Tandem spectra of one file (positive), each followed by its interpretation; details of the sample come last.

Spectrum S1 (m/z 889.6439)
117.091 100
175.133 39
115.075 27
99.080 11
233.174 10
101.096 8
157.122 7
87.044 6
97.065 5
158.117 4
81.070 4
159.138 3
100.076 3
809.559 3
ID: Peaks explained: 233.174 C12H25O4+, 175.133 C9H19O3+, 117.091 C6H13O2+, 115.075 C6H11O2+, 101.096 C6H13O+, 99.080 C6H11O+. [M+H]+ of C45H92O16, probably CC(O)COC(C)COC(C)COC(C)COC(C)COC(C)COC(C)COC(C)COC(C)COC(C)COC(C)COC(C)COC(C)COC(C)COC(C)CO. Likely class: Organooxygen compounds. Retention time: 420 s.
Possible structures for C45H92O16 [M+H]+ (probability): CC(O)COC(C)COC(C)COC(C)COC(C)COC(C)COC(C)COC(C)COC(C)COC(C)COC(C)COC(C)COC(C)COC(C)COC(C)CO: 73%; none of these: 27%

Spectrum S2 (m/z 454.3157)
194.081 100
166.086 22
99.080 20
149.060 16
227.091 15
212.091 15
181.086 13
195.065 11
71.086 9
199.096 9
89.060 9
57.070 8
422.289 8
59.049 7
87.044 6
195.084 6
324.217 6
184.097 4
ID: Ion formula probably C25H44NO6+. This spectrum alone may not be enough to confirm it. Retention time: 432 s.

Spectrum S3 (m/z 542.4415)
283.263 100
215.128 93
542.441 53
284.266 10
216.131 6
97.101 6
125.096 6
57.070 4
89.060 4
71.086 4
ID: Fragments: 283.263 C18H35O2+, 215.128 C11H19O4+. Ion formula probably C31H60NO6+. Retention time: 446 s.
Possible structures for C31H60NO6 [M]+ (probability): CCCCCCCCCCCCCCCC(=O)OCC[N+](C)(C)CCOC(=O)CCCCCCCC(=O)O (in silico): 15%; none of these: 85%

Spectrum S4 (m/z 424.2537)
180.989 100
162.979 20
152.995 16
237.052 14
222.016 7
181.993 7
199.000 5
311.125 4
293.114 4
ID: [M+H]+ of C20H39O7P; best candidate, uncertain: dibutyl 2-dibutoxyphosphorylbutanedioate, CCCCOC(=O)CC(C(=O)OCCCC)P(=O)(OCCCC)OCCCC. What was isolated is the M+1 isotope of that ion. Retention time: 447 s.

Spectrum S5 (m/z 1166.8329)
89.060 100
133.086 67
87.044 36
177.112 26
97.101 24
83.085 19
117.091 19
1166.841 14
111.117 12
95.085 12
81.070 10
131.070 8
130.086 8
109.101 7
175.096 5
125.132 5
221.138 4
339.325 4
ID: Ion formula probably C58H120NO21+. Another ion of the same compound would help confirm this. Retention time: 511 s.

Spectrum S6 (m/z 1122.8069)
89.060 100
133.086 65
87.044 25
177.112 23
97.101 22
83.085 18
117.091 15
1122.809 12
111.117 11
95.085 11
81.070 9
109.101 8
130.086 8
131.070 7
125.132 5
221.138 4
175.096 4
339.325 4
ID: Ion formula probably C56H116NO20+. Another ion of the same compound would help confirm this. Retention time: 512 s.

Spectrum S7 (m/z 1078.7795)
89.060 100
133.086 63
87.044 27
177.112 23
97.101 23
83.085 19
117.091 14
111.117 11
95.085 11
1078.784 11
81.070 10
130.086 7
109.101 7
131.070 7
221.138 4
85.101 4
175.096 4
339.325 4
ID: Ion formula probably C54H112NO19+. Another ion of the same compound would help confirm this. Retention time: 514 s.

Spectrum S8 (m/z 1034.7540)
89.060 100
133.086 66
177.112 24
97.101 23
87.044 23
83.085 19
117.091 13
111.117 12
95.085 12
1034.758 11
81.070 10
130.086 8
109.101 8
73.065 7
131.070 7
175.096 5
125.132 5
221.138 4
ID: Ion formula probably C52H108NO18+. Another ion of the same compound would help confirm this. Retention time: 515 s.

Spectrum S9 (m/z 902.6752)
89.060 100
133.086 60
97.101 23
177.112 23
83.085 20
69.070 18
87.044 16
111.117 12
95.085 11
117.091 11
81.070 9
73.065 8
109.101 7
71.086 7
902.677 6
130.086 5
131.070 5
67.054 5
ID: Fragment formulas: 133.086 C6H13O3+, 89.060 C4H9O2+. Ion C46H96NO15+, likely [M+NH4]+ of C46H92O15; structure open. Retention time: 520 s.
Possible structures for C46H92O15 [M+NH4]+ (probability): CCCCCCCCC=CCCCCCCCCOCCOCCOCCOCCOCCOCCOCCOCCOCCOCCOCCOCCOCCOCCO (in silico): 7%; CCCCCCCCCCCCCCCCCCCC(=O)OCCOCCOCCOCCOCCOCCOCCOCCOCCOCCOCCOCCOCCO: 6%; none of these: 87%

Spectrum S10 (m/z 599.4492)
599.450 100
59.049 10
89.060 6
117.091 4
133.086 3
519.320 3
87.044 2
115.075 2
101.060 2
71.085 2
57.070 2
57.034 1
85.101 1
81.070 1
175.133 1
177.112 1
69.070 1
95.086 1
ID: Ion formula probably C32H64NaO8+. Another ion of the same compound would help confirm this. Retention time: 533 s.

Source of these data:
Source given for the study: built environment
MS platform: Q Exactive
Preparation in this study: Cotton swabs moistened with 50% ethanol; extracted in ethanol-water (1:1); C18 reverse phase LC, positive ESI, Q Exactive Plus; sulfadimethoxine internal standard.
Material: linoleum surface swab
Surface location: floor_addIfOfficeOrLab
Method: C18 positive ESI Q Exactive Plus
Setting: office building
Extract: 50% ethanol
Study: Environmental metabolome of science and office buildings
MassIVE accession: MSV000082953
